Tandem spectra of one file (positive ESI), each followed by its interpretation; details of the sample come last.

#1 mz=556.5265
311.2933:100.00 <C20H39O2+>;265.2529:15.17 <C18H33O+>;312.2979:14.97;553.3452:10.71;553.8548:9.77;
247.2382:9.67;87.0459:9.56;283.2634:9.05 <C18H35O2+>;554.4182:7.79;554.3763:6.86;
333.2736:6.65;109.0992:5.61;219.2150:5.20;337.0995:5.09;83.0864:4.78 <C6H11+>;
111.0792:4.78 <C7H11O+>;85.1006:4.68 <C6H13+>;216.9221:4.68
Annotation: Tentative composition C34H70NO4+. A better scan would help confirm this. Estimated probability 0.89. Retention 9.3 min.

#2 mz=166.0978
166.0972:100.00 <C8H12N3O+ (precursor)>;124.0861:64.94 <C6H10N3+>;125.0809:6.93;84.0434:3.19 <C4H6NO+>;149.0889:3.19;
148.0870:2.75 <C8H10N3+>;147.0941:2.53;123.0894:2.37;83.0633:2.09
Annotation: Ion C8H12N3O+, likely [M+H]+ of C8H11N3O; structure open. Likely class: Organonitrogen compounds. A better scan would help confirm this. Estimated probability 0.89. Retention 9.4 min.
Ranked candidates for C8H11N3O [M+H]+: N-(2,5-dimethylpyrimidin-4-yl)acetamide, CC(=O)Nc1nc(C)ncc1C (in silico): 0.06; N-(2,6-dimethylpyrimidin-4-yl)acetamide, CC(=O)Nc1cc(C)nc(C)n1 (in silico): 0.05; N-(4,6-dimethylpyrimidin-2-yl)acetamide, CC(=O)Nc1nc(C)cc(C)n1: 0.05; other: 0.84

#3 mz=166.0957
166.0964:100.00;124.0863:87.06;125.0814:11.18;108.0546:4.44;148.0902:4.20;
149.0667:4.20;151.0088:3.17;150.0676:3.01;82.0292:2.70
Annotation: Candidate ion formulas, none certain: C6H13N3NaO+ (score 0.25, explains 61%). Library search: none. Retention 9.4 min.

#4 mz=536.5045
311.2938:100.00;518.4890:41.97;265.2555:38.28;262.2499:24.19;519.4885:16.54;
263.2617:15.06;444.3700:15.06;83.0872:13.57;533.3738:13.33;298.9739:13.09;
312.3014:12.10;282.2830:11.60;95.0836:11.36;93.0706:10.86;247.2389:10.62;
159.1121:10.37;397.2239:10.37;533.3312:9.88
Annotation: Tentative composition C34H66NO3+. Retention 9.3 min.

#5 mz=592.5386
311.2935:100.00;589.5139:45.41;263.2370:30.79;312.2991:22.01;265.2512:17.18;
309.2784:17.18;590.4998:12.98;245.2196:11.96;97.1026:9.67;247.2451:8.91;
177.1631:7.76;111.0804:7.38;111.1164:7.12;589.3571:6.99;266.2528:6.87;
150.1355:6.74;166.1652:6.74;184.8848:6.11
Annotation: Composition C38H71O4+; not identified further. The selected precursor is its M+1 isotope peak. Estimated probability 0.91. Retention 9.5 min.

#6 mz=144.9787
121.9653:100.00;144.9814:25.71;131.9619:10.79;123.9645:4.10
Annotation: Reads as inorganic or metal-containing ion. Estimated probability 0.80. Retention 9.2 min.

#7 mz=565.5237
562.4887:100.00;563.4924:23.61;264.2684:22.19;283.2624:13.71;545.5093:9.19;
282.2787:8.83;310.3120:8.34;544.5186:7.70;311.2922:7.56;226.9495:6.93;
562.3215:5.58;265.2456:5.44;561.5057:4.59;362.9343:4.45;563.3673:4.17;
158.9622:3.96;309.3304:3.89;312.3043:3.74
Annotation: Tentative composition C36H69O4+. Some main peaks are unassigned, so the spectrum may be mixed. Retention 9.4 min.

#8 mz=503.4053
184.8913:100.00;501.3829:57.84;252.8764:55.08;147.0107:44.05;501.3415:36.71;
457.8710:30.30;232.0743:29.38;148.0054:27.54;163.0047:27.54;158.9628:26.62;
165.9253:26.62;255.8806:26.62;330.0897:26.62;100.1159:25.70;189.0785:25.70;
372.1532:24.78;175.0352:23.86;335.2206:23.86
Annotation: Tentative composition C30H56NaO4+. This ion alone may not settle the call. Retention 9.2 min.

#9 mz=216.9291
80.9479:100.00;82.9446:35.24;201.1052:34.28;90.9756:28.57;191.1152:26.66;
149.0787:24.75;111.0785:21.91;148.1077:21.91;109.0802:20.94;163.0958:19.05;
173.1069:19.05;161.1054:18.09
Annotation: Reads as inorganic or metal-containing ion. A better scan would help confirm this. Estimated probability 0.75. Retention 9.2 min.

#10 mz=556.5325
311.2926:100.00 <C20H39O2+>;553.8437:27.76;554.4264:27.51;265.2513:22.94 <C18H33O+>;312.3009:22.94;
87.0442:22.47 <C4H7O2+>;333.2755:14.22;90.9764:13.54;554.3499:13.54;121.1023:12.61 <C9H13+>;
293.1995:10.78;553.3491:10.55;125.0959:10.32 <C8H13O+>;247.2265:10.32 <C14H31O3+>;174.0701:9.63;
163.1443:9.41;226.9475:9.41;247.2480:8.72
Annotation: Tentative composition C34H70NO4+. Estimated probability 0.59. Retention 9.3 min.
Ranked candidates for C34H66O4 [M+NH4]+: FAHFA 34:0, CCCCCCCCCCCCCCCC(=O)OC(CCCCCCCCC)CCCCCCCC(=O)O: 0.07; 9-octanoyloxyoctadecyl octanoate, CCCCCCCCCC(CCCCCCCCOC(=O)CCCCCCC)OC(=O)CCCCCCC: 0.05; 10-octanoyloxyoctadecyl octanoate, CCCCCCCCC(CCCCCCCCCOC(=O)CCCCCCC)OC(=O)CCCCCCC: 0.05; other: 0.83

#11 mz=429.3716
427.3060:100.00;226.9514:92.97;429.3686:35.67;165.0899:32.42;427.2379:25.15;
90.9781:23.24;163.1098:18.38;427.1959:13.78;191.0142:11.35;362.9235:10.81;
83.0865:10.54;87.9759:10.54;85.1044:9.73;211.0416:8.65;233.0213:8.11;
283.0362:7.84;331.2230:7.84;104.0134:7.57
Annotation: Composition C29H49O2+; not identified further. A better scan would help confirm this. Some main peaks are unassigned, so the spectrum may be mixed. Retention 9.5 min.

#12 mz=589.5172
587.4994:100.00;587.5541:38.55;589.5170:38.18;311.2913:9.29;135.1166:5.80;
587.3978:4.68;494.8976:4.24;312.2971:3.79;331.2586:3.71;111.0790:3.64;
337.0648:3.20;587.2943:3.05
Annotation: Tentative composition C36H70NaO4+. A better scan would help confirm this. Retention 9.4 min.

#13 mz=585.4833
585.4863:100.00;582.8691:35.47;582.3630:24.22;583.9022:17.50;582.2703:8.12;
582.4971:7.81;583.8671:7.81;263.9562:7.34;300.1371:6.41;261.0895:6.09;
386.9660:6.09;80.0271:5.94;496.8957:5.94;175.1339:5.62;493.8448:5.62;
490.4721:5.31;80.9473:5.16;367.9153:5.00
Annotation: Tentative composition C38H65O4+. A better scan would help confirm this. Retention 9.1 min.

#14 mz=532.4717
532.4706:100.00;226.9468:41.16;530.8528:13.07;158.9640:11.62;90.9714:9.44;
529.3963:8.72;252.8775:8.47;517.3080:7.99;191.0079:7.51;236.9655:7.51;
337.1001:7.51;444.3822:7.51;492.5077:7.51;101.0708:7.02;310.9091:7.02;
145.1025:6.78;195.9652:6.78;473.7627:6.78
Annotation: Composition C32H63NNaO3+; not identified further. This ion alone may not settle the call. Retention 9.2 min.

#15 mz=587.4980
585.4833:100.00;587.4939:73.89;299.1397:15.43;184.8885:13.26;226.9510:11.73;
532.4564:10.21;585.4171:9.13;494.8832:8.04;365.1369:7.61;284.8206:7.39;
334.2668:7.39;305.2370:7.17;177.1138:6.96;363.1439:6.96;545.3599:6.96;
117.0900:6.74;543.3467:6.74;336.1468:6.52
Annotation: Tentative composition C36H68NaO4+. A better scan would help confirm this. Retention 9.2 min.

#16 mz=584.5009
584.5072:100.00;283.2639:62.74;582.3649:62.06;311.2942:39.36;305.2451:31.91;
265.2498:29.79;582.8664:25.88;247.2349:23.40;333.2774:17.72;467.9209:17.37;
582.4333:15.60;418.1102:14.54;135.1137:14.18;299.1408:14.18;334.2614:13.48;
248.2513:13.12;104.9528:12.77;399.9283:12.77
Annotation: Tentative composition C36H67NNaO3+. This ion alone may not settle the call. Retention 9.4 min.

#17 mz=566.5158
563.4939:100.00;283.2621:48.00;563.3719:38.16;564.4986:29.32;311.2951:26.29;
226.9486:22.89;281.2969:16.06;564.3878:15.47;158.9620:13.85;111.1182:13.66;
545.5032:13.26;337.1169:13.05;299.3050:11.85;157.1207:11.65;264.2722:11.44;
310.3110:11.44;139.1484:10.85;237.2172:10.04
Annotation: Tentative composition C35H68NO4+. A better scan would help confirm this. Retention 9.3 min.

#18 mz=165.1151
124.0862:100.00 <C6H10N3+>;165.1122:53.66 <C8H13N4+ (precursor)>;107.0598:13.07 <C6H7N2+>;148.0882:9.94 <C8H10N3+>;84.0495:7.62;
123.0109:6.29;123.0878:4.97;83.0555:4.80;121.0926:4.64;148.0697:3.97;
138.0667:3.48;149.0708:3.15
Annotation: Tentative composition C8H13N4+. A better scan would help confirm this. Estimated probability 0.82. Retention 9.1 min.

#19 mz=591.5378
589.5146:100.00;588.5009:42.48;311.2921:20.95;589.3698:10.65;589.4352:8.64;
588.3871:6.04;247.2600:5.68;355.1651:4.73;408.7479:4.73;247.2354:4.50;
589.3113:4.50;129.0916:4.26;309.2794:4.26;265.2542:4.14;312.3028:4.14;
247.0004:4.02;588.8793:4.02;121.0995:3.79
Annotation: Tentative composition C38H71O4+. Retention 9.5 min.

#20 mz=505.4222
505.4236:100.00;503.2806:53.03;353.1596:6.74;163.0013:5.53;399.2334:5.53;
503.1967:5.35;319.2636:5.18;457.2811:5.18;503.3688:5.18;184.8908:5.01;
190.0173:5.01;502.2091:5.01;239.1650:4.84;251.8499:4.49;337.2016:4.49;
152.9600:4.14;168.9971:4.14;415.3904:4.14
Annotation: Composition C30H58NaO4+; not identified further. This ion alone may not settle the call. Retention 9.5 min.

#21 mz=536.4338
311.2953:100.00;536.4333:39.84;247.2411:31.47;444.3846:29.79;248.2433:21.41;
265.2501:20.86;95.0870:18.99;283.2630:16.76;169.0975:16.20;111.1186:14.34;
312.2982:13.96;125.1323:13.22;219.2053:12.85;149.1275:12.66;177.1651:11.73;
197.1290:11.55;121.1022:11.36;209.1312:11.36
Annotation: Fragments with one fitting formula: 149.1275 C6H17N2O2+, 125.1323 C9H17+, 121.1022 C9H13+, 95.0870 C7H11+. No confident formula. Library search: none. Retention 9.3 min.

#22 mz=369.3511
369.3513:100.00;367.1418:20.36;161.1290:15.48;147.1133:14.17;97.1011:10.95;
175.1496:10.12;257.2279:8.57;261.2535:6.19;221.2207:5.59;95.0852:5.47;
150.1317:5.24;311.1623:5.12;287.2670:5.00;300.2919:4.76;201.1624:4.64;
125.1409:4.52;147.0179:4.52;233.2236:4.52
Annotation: Composition C27H45+; not identified further. A better scan would help confirm this. Retention 9.5 min.

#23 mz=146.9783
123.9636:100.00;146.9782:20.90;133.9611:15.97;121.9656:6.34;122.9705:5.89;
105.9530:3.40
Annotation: Reads as inorganic or metal-containing ion. Estimated probability 0.80. Retention 9.4 min.

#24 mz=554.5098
536.5052:100.00 <C34H66NO3+>;264.2693:70.65 <C18H34N+>;551.6288:48.12;87.0443:35.84 <C4H7O2+>;537.5110:34.47;
552.6362:32.42;265.2716:29.00;226.9512:26.61;252.2668:20.14 <C17H34N+>;311.2913:19.46 <C20H39O2+>;
552.3572:19.12;216.9215:18.09;349.1562:14.33;312.2917:13.65 <C19H38NO2+>;518.5094:12.62;
519.5392:12.29;95.0909:11.26;283.1734:11.26
Annotation: Ion C34H68NO4+, likely [M+H]+ of C34H67NO4; structure open. A better scan would help confirm this. Estimated probability 0.89. Retention 9.4 min.

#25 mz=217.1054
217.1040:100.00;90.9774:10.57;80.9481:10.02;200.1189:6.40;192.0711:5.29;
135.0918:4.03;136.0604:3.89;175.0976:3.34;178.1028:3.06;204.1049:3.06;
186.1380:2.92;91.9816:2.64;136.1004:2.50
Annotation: Reads as inorganic or metal-containing ion. A better scan would help confirm this. Estimated probability 0.78. Retention 9.5 min.

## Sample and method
Organism: Homo sapiens
Instrument: impact
Preparation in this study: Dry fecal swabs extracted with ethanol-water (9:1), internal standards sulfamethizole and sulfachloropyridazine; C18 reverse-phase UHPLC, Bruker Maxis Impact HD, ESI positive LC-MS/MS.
Material: feces
Extract: ethanol-water (9:1)
Clinical group: healthy
Method: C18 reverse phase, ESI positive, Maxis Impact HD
Time: day 6
Study: Malawi Legume Study
Repository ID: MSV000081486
